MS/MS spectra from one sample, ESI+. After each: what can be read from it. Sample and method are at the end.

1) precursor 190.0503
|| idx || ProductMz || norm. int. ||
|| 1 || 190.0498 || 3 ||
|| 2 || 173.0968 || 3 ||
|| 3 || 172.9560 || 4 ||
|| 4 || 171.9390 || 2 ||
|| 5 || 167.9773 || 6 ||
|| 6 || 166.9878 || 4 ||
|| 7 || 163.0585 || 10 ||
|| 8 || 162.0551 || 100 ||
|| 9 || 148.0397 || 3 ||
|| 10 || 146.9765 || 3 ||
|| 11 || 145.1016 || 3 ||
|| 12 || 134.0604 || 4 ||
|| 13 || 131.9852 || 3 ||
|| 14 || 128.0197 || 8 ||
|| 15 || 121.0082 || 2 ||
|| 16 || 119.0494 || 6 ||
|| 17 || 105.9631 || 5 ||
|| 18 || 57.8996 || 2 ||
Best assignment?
[M+H]+ of C10H7NO3; a weak lead is Kynurenic acid, O=C(O)c1cc(=O)c2ccccc2[nH]1 or something close to it. Likely class: Quinolines and derivatives. RT 1.9 min.
Chance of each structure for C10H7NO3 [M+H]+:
- Kynurenic acid, O=C(O)c1cc(=O)c2ccccc2[nH]1: 42%
- 8-hydroxy-2-quinolinecarboxylic acid, O=C(O)c1ccc2cccc(O)c2n1: 5%
- other: 53%
Assigned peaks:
- 119.0494: C8H7O+ (C2HNO2 lost)
- 134.0604: C8H8NO+ (C2O2 lost)
- 162.0551: C9H8NO2+ (CO lost)
- 190.0498: C10H8NO3+ (precursor)

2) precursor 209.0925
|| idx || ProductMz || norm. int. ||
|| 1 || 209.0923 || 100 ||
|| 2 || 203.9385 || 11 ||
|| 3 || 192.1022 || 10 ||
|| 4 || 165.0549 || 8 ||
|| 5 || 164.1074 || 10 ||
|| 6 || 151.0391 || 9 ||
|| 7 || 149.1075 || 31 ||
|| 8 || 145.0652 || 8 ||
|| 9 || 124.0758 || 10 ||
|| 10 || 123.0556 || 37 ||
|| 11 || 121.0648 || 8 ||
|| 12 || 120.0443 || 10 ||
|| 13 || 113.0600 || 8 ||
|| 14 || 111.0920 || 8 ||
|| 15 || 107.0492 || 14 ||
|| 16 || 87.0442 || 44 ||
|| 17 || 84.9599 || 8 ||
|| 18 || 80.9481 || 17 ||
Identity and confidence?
Ion C10H13N2O3+, likely [M+H]+ of C10H12N2O3; structure open. RT 1.0 min.
Chance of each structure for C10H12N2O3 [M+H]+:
- Allobarbital, C=CCC1(CC=C)C(=O)NC(=O)NC1=O: 40%
- other: 60%
Assigned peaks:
- 87.0442: C4H7O2+
- 107.0492: C7H7O+
- 111.0920: C6H11N2+ (C4H2O3 lost)
- 113.0600: C6H9O2+ (C4H4N2O lost)
- 120.0443: C7H6NO+ (C3H7NO2 lost)
- 121.0648: C8H9O+ (C2H4N2O2 lost)
- 123.0556: C6H7N2O+ (C4H6O2 lost)
- 124.0758: C7H10NO+ (C3H3NO2 lost)
- 151.0391: C8H7O3+ (C2H6N2 lost)
- 165.0549: C9H9O3+ (CH4N2 lost)
- 209.0923: C10H13N2O3+ (precursor)

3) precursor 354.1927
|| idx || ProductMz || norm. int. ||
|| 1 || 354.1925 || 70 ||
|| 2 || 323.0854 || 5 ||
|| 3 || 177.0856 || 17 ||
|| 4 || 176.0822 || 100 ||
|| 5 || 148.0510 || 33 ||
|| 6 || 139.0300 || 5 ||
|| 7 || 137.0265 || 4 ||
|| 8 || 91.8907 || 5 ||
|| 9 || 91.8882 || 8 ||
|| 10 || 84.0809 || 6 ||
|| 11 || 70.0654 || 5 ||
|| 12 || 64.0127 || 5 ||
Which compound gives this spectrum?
Ion C19H24N5O2+, likely [M+H]+ of C19H23N5O2; structure open. Likely class: Diazinanes. This scan alone may not settle the call. RT 2.2 min.
Chance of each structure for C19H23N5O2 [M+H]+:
- O=c1n(CCCN2CCN(c3cccc(O)c3)CC2)nc2ccccn12 (in silico): 7%
- O=c1n(CCCN2CCN(c3ccc(O)cc3)CC2)nc2ccccn12 (in silico): 3%
- other: 90%
Assigned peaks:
- 70.0654: C4H8N+
- 84.0809: C5H10N+
- 148.0510: C7H6N3O+
- 176.0822: C9H10N3O+
- 354.1925: C19H24N5O2+ (precursor)

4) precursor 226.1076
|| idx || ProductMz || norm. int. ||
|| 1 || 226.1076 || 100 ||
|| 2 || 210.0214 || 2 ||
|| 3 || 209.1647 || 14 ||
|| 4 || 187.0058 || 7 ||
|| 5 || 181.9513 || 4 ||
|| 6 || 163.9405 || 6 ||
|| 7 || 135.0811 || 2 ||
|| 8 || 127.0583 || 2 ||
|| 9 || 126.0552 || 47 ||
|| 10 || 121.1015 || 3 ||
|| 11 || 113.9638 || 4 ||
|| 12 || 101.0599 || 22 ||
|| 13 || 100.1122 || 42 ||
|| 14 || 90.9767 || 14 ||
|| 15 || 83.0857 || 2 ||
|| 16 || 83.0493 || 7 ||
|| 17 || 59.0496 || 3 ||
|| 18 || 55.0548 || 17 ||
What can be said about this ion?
Ion C11H16NO4+, likely [M+H]+ of C11H15NO4; structure open. RT 0.8 min.
Assigned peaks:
- 55.0548: C4H7+
- 59.0496: C3H7O+
- 83.0493: C5H7O+
- 83.0857: C6H11+
- 101.0599: C5H9O2+
- 121.1015: C9H13+
- 126.0552: C6H8NO2+
- 135.0811: C9H11O+ (C2H5NO3 lost)
- 226.1076: C11H16NO4+ (precursor)

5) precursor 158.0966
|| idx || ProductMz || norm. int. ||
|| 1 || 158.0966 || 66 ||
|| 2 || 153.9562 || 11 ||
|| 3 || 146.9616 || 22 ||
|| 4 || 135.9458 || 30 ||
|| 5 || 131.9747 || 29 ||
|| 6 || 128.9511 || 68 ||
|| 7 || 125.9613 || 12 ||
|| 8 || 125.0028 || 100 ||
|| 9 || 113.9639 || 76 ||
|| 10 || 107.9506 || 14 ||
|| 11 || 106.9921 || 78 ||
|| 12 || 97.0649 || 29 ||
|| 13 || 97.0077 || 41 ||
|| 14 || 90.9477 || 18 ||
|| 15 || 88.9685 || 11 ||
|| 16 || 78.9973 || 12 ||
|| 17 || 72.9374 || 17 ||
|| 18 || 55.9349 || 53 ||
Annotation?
Composition C11H12N+; not identified further. This scan alone may not settle the call. Some main peaks are unassigned, so the spectrum may be mixed. RT 2.1 min.

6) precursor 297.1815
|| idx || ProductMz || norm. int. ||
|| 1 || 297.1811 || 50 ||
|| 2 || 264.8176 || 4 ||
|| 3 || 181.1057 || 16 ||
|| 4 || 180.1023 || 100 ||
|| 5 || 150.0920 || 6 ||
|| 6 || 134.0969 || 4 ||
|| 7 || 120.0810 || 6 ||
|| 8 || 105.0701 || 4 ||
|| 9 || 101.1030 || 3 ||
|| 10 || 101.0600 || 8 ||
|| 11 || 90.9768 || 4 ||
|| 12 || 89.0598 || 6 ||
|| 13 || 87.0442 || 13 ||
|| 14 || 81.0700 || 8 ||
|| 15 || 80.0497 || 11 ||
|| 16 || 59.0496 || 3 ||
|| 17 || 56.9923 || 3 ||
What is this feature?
Composition C15H25N2O4+; not identified further. This scan alone may not settle the call. RT 2.3 min.
Assigned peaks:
- 80.0497: C5H6N+
- 81.0700: C6H9+
- 87.0442: C4H7O2+
- 101.0600: C5H9O2+
- 105.0701: C8H9+
- 120.0810: C8H10N+
- 150.0920: C9H12NO+
- 180.1023: C10H14NO2+
- 297.1811: C15H25N2O4+ (precursor)

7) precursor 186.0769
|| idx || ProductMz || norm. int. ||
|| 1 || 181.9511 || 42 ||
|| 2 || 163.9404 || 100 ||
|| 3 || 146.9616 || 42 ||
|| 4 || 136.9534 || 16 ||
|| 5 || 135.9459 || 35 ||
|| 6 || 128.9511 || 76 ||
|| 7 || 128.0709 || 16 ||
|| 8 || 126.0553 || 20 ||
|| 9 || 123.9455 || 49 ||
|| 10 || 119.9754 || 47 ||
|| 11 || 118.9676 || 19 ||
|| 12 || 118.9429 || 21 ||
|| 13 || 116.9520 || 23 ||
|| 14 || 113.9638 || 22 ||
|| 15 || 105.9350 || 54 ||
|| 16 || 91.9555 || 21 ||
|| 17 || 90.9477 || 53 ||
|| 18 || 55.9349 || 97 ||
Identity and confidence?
Reads as inorganic or metal-containing ion. RT 1.3 min.

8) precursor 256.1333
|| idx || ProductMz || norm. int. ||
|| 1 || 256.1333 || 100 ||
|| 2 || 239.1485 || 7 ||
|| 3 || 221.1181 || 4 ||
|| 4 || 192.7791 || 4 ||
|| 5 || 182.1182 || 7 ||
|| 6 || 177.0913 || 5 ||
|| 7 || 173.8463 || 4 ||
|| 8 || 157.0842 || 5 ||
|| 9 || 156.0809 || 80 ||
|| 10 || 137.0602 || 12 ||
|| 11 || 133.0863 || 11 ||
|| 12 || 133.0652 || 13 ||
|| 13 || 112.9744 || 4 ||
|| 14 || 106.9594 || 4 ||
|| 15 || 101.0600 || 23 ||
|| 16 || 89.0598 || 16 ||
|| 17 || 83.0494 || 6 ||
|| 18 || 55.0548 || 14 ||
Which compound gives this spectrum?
Ion C16H18NO2+, likely [M]+ of C16H18NO2; structure open. Likely class: Pyridines and derivatives. RT 2.4 min.
Chance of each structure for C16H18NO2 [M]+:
- O=C(O)CCCC[n+]1ccc(-c2ccccc2)cc1 (in silico): 20%
- other: 80%
Assigned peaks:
- 55.0548: C4H7+
- 83.0494: C5H7O+
- 101.0600: C5H9O2+
- 133.0652: C9H9O+
- 137.0602: C8H9O2+
- 156.0809: C11H10N+
- 177.0913: C11H13O2+ (C5H5N lost)
- 256.1333: C16H18NO2+ (precursor)

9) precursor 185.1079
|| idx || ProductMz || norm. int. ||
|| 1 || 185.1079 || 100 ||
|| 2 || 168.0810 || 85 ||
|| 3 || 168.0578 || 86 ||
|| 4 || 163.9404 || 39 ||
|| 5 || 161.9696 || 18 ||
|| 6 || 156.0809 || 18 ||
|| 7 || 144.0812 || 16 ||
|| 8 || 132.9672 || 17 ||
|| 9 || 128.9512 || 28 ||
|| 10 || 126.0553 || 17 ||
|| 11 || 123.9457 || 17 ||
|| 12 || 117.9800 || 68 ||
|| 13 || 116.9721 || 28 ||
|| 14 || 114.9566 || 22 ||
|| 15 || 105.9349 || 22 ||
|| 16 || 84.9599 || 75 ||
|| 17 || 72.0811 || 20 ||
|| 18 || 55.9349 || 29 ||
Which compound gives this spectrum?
Composition C12H13N2+; not identified further. This scan alone may not settle the call. Some main peaks are unassigned, so the spectrum may be mixed. RT 2.1 min.

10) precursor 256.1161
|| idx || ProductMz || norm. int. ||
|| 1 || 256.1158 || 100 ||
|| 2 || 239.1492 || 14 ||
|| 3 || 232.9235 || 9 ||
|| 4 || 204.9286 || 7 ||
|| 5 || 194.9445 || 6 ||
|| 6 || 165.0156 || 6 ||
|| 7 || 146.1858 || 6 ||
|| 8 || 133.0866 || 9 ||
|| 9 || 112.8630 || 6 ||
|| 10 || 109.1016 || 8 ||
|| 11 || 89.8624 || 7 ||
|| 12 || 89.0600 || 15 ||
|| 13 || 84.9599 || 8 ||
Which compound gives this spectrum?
Best ion formula, uncertain: C10H19NNaO5+. This scan alone may not settle the call. RT 1.9 min.

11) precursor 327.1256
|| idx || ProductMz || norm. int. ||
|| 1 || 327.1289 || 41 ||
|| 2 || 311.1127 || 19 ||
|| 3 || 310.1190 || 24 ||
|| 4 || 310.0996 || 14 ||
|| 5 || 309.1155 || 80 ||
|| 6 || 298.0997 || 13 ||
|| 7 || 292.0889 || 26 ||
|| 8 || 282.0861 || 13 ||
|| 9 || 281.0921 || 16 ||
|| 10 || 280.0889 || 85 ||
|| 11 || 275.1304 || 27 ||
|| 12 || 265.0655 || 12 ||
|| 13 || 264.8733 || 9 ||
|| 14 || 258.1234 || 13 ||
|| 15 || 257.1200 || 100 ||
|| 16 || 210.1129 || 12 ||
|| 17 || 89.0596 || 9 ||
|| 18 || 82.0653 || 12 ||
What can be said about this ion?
[M+H]+ of C19H19ClN2O; a weak lead is OC1Cc2cccnc2C(=C2CCNCC2)c2ccc(Cl)cc21 or something close to it. Likely class: Benzazepines. RT 2.2 min.
Chance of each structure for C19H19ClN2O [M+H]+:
- OC1Cc2cccnc2C(=C2CCNCC2)c2ccc(Cl)cc21: 11%
- OC1Cc2cc(Cl)ccc2C(=C2CCNCC2)c2ncccc21: 9%
- [O-][n+]1cccc2c1C(=C1CCNCC1)c1ccc(Cl)cc1CC2: 4%
- OC1(C2CCNCC2)c2ccc(Cl)cc2C=Cc2cccnc21: 3%
- other: 73%
Assigned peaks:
- 82.0653: C5H8N+
- 257.1200: C19H15N+•
- 265.0655: C17H12ClN+•
- 275.1304: C19H17NO+•
- 280.0889: C18H15ClN+ (CH5NO lost)
- 292.0889: C19H15ClN+ (H2O + NH3 lost)
- 298.0997: C18H17ClNO+ (CH3N lost)
- 309.1155: C19H18ClN2+ (H2O lost)
- 310.0996: C19H17ClNO+ (NH3 lost)
- 327.1289: C19H20ClN2O+ (precursor)

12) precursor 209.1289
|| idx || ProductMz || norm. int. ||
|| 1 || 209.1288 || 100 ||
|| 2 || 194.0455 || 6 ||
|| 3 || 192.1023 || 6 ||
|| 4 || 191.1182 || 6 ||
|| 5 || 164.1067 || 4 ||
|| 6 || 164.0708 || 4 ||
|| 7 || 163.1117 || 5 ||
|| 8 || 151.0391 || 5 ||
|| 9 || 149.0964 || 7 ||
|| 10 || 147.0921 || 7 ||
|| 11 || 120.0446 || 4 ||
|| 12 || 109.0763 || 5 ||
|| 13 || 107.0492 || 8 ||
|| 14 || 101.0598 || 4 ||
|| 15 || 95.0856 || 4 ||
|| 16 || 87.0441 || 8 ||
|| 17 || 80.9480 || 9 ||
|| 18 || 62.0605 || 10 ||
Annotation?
Best ion formula, uncertain: C11H17N2O2+. RT 1.2 min.
Assigned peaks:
- 62.0605: C2H8NO+
- 87.0441: C4H7O2+
- 95.0856: C7H11+
- 101.0598: C5H9O2+
- 107.0492: C7H7O+
- 109.0763: C6H9N2+
- 120.0446: C7H6NO+ (C4H11NO lost)
- 147.0921: C9H11N2+ (C2H6O2 lost)
- 149.0964: C10H13O+ (CH4N2O lost)
- 164.0708: C9H10NO2+ (C2H7N lost)
- 164.1067: C10H14NO+ (CH3NO lost)
- 191.1182: C11H15N2O+ (H2O lost)
- 192.1023: C11H14NO2+ (NH3 lost)
- 209.1288: C11H17N2O2+ (precursor)

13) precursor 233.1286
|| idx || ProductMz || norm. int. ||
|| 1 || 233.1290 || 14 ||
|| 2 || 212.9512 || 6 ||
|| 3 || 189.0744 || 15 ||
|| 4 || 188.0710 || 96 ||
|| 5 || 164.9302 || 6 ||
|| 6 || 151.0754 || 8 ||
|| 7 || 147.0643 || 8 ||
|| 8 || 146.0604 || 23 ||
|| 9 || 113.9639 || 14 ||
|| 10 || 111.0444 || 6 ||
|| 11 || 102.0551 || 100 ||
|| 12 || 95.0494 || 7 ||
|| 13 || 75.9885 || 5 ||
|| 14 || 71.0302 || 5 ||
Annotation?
Likely 2-(dimethylamino)-3-(1H-indol-3-yl)propanoic acid, CN(C)C(Cc1c[nH]c2ccccc12)C(=O)O (C13H16N2O2, [M+H]+). Likely class: Indoles and derivatives. RT 1.5 min.
Chance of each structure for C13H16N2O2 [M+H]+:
- 2-(dimethylamino)-3-(1H-indol-3-yl)propanoic acid, CN(C)C(Cc1c[nH]c2ccccc12)C(=O)O: 76%
- other: 24%
Assigned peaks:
- 95.0494: C6H7O+
- 102.0551: C4H8NO2+ (piece *C(C(=O)O)N(C)C)
- 111.0444: C6H7O2+
- 146.0604: C9H8NO+ (C4H9NO lost)
- 151.0754: C9H11O2+ (C4H6N2 lost)
- 188.0710: C11H10NO2+ (C2H7N lost)
- 233.1290: C13H17N2O2+ (precursor)

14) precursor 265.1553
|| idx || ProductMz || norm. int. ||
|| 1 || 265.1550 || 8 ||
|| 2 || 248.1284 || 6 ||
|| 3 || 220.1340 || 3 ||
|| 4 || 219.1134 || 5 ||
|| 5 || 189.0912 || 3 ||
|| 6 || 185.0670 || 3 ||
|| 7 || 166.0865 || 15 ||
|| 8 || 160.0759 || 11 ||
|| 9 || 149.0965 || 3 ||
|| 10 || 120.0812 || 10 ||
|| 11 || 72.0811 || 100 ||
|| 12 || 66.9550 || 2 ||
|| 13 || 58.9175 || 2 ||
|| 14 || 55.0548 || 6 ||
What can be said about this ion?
[M+H]+ of C14H20N2O3; probably Valylphenylalanine, CC(C)C(N)C(=O)NC(Cc1ccccc1)C(=O)O or a near isomer. Likely class: Carboxylic acids and derivatives. RT 2.0 min.
Chance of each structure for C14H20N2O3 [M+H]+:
- Valylphenylalanine, CC(C)C(N)C(=O)NC(Cc1ccccc1)C(=O)O: 75%
- other: 25%
Assigned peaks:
- 55.0548: C4H7+
- 72.0811: C4H10N+
- 120.0812: C8H10N+
- 160.0759: C10H10NO+
- 166.0865: C9H12NO2+ (C5H9NO lost)
- 219.1134: C12H15N2O2+ (C2H6O lost)
- 248.1284: C14H18NO3+ (NH3 lost)
- 265.1550: C14H21N2O3+ (precursor)

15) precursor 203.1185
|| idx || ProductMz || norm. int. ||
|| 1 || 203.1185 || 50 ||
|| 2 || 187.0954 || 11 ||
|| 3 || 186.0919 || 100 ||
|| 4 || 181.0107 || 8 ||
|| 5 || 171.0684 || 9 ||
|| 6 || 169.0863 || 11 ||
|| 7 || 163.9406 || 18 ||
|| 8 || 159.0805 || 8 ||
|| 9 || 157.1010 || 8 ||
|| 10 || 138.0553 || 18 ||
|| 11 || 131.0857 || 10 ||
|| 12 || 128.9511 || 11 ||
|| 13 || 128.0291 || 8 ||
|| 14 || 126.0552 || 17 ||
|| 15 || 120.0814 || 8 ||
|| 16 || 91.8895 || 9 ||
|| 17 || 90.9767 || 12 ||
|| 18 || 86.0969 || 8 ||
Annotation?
Neutral losses: NH3 to 186.0919. Tentative formulas, best first: C12H15N2O+ (score 0.91, explains 35%). The first would be C12H14N2O as [M+H]+. If C12H15N2O+: main product ions: 186.0919 C12H12NO+, 159.0805 C11H11O+, 131.0857 C10H11+, 120.0814 C8H10N+. RT 0.9 min.

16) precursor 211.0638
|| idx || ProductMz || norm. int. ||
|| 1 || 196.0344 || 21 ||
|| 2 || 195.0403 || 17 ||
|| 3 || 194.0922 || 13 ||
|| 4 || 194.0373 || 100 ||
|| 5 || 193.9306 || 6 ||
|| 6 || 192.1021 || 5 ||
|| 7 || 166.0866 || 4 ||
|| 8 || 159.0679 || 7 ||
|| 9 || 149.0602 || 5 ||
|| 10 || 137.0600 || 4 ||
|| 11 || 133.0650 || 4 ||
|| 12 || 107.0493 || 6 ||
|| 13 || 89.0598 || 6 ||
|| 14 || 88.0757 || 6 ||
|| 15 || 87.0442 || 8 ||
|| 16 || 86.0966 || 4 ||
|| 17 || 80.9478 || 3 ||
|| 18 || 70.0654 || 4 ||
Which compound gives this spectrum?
Neutral losses: NH3 to 194.0373. Tentative formulas, best first: C10H12ClN2O+ (score 0.63, explains 54%). The first would be C10H11ClN2O as [M+H]+. If C10H12ClN2O+: fragments: 194.0373 C10H9ClNO+, 107.0493 C7H7O+, 88.0757 C4H10NO+, 70.0654 C4H8N+. RT 0.9 min.

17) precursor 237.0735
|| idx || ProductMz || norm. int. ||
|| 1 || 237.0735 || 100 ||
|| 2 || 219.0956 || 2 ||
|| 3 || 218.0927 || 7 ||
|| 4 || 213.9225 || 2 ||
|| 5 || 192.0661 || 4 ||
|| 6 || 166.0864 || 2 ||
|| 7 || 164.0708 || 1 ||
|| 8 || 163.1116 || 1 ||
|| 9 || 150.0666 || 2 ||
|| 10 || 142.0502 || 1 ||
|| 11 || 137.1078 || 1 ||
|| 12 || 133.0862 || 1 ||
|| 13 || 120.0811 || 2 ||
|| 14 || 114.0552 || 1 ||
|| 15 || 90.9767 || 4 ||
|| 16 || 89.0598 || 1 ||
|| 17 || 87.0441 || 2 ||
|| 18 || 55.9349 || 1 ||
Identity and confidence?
Small ions: 142.0502 C6H8NO3+, 133.0862 C6H13O3+, 114.0552 C5H8NO2+, 89.0598 C4H9O2+, 87.0441 C4H7O2+. RT 1.0 min.

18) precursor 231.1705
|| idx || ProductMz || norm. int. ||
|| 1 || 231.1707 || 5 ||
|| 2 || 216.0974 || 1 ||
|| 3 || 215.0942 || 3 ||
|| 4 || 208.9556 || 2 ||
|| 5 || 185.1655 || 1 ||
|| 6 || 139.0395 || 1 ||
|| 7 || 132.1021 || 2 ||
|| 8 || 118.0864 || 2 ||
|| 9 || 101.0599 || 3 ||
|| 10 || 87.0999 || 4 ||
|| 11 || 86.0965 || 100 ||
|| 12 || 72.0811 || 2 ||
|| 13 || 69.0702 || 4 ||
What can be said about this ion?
[M+H]+ of C11H22N2O3; a weak lead is H-Ile-Val-OH, CCC(C)C(N)C(=O)NC(C(=O)O)C(C)C or something close to it. Likely class: Carboxylic acids and derivatives. RT 0.7 min.
Chance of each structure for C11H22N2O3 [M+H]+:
- H-Ile-Val-OH, CCC(C)C(N)C(=O)NC(C(=O)O)C(C)C: 52%
- Leucylvaline, CC(C)CC(N)C(=O)NC(C(=O)O)C(C)C: 6%
- other: 42%
Assigned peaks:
- 86.0965: C5H12N+
- 231.1707: C11H23N2O3+ (precursor)

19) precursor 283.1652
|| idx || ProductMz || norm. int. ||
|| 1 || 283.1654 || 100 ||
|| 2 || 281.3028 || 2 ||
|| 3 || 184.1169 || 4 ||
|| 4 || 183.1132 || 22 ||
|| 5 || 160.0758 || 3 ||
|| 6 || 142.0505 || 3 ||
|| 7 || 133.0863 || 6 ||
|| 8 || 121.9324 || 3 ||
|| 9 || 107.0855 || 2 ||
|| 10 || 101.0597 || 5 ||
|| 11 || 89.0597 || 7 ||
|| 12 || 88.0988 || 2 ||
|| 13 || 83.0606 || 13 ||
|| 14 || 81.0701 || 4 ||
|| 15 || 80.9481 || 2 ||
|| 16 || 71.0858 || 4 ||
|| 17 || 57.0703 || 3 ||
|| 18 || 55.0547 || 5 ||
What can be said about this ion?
Best ion formula, uncertain: C14H23N2O4+. This ion alone may not settle the call. RT 1.0 min.
Assigned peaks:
- 55.0547: C4H7+
- 57.0703: C4H9+
- 71.0858: C5H11+
- 81.0701: C6H9+
- 83.0606: C4H7N2+
- 101.0597: C5H9O2+
- 107.0855: C8H11+
- 142.0505: C6H8NO3+
- 183.1132: C9H15N2O2+
- 283.1654: C14H23N2O4+ (precursor)

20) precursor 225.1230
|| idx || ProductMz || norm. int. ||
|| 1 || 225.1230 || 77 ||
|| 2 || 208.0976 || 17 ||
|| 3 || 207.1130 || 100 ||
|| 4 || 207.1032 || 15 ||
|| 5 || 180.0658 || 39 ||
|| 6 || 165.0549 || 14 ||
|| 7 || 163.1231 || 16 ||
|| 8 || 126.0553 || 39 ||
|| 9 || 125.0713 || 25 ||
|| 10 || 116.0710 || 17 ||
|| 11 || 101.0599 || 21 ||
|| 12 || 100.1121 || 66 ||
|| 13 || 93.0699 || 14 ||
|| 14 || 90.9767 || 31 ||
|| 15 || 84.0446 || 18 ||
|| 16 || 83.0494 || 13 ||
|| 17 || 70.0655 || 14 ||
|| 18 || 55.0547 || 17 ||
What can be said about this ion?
Ion C11H17N2O3+, likely [M+H]+ of C11H16N2O3; structure open. This scan alone may not settle the call. RT 0.6 min.
Assigned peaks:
- 55.0547: C4H7+
- 70.0655: C4H8N+
- 83.0494: C5H7O+
- 84.0446: C4H6NO+
- 93.0699: C7H9+
- 100.1121: C6H14N+
- 101.0599: C5H9O2+
- 116.0710: C5H10NO2+
- 125.0713: C6H9N2O+
- 126.0553: C6H8NO2+ (C5H9NO lost)
- 163.1231: C10H15N2+ (CH2O3 lost)
- 165.0549: C9H9O3+ (C2H8N2 lost)
- 180.0658: C9H10NO3+ (C2H7N lost)
- 207.1130: C11H15N2O2+ (H2O lost)
- 208.0976: C11H14NO3+ (NH3 lost)
- 225.1230: C11H17N2O3+ (precursor)

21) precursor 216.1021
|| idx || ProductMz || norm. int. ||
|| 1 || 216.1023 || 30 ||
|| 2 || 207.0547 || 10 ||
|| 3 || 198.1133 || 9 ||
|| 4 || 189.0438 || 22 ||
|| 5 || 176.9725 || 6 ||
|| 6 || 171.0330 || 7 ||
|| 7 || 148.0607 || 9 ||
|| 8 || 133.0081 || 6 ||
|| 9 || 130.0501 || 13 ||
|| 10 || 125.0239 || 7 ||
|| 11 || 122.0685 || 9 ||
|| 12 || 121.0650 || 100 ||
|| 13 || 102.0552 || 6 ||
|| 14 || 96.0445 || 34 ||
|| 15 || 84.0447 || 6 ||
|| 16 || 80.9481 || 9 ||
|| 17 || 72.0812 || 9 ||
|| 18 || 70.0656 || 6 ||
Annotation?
Best ion formula, uncertain: C13H14NO2+. RT 0.8 min.
Assigned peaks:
- 70.0656: C4H8N+
- 84.0447: C4H6NO+
- 96.0445: C5H6NO+
- 102.0552: C4H8NO2+
- 121.0650: C8H9O+ (C5H5NO lost)
- 216.1023: C13H14NO2+ (precursor)

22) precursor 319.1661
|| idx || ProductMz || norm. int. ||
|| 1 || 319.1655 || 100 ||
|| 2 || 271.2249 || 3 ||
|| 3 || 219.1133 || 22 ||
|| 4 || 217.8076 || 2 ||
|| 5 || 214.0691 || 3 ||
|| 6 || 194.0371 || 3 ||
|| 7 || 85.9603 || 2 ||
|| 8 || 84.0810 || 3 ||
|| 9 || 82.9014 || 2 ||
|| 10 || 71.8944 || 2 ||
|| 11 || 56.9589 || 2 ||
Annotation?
Ion C17H23N2O4+, likely [M+H]+ of C17H22N2O4; structure open. This scan alone may not settle the call. RT 2.2 min.
Assigned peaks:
- 84.0810: C5H10N+
- 219.1133: C12H15N2O2+
- 319.1655: C17H23N2O4+ (precursor)

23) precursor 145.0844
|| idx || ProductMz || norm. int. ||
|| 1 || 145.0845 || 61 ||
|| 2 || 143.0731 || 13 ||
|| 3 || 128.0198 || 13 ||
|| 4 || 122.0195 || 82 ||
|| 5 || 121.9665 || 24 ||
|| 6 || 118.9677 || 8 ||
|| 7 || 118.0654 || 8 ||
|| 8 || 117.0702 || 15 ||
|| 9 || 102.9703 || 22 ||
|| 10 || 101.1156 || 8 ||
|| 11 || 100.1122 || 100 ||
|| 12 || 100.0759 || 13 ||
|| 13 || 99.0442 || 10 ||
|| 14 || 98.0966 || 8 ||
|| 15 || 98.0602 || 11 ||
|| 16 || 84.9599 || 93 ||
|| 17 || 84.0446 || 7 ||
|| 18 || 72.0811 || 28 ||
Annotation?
Small ions: 100.0759 C5H10NO+, 99.0442 C5H7O2+, 98.0602 C5H8NO+, 84.0446 C4H6NO+, 72.0811 C4H10N+. RT 1.4 min.

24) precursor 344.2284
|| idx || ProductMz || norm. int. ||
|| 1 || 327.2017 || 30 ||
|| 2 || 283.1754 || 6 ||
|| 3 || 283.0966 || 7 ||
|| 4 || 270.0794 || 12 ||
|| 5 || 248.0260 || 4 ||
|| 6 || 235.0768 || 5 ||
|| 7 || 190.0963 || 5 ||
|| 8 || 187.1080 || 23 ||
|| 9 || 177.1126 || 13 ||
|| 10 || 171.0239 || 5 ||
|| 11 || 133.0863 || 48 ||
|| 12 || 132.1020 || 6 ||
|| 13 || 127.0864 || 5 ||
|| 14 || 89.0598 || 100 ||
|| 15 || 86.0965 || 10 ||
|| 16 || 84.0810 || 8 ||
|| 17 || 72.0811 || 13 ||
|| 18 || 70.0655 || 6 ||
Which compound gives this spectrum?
Likely heptaethylene glycol, OCCOCCOCCOCCOCCOCCOCCO (C14H30O8, [M+NH4]+). Likely class: Organooxygen compounds. RT 2.2 min.
Chance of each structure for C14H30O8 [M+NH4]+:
- heptaethylene glycol, OCCOCCOCCOCCOCCOCCOCCO: 81%
- other: 19%
Assigned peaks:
- 89.0598: C4H9O2+ (piece *CCOCCO)
- 133.0863: C6H13O3+ (piece *CCOCCOCCO)
- 177.1126: C8H17O4+ (piece *CCOCCOCCOCCO)
- 283.1754: C12H27O7+ (piece *OCCOCCOCCOCCOCCOCCO)
- 327.2017: C14H31O8+ (NH3 lost)

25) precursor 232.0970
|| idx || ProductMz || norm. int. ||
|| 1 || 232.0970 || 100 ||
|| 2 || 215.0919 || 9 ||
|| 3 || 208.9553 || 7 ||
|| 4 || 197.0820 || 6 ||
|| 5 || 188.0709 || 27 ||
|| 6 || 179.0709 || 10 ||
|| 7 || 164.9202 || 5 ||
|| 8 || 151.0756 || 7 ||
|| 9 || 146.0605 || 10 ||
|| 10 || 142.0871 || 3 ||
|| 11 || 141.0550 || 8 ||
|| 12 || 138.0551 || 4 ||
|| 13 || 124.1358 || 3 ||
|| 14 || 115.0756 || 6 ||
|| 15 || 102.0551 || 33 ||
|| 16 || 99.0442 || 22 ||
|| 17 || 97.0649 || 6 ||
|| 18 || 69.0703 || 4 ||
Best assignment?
Best ion formula, uncertain: C13H14NO3+. RT 1.6 min.
Assigned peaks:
- 69.0703: C5H9+
- 97.0649: C6H9O+
- 99.0442: C5H7O2+
- 102.0551: C4H8NO2+
- 138.0551: C7H8NO2+ (C6H6O lost)
- 141.0550: C7H9O3+ (C6H5N lost)
- 146.0605: C9H8NO+ (C4H6O2 lost)
- 151.0756: C9H11O2+ (C4H3NO lost)
- 179.0709: C10H11O3+ (C3H3N lost)
- 188.0709: C11H10NO2+ (C2H4O lost)
- 232.0970: C13H14NO3+ (precursor)

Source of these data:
Organism: Homo sapiens
MS platform: Q Exactive
Preparation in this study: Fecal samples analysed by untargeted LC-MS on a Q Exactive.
Sample metadata: clinical group: inflammatory bowel disease; material: feces
Study: IBD Stool Samples Metabolomics
Repository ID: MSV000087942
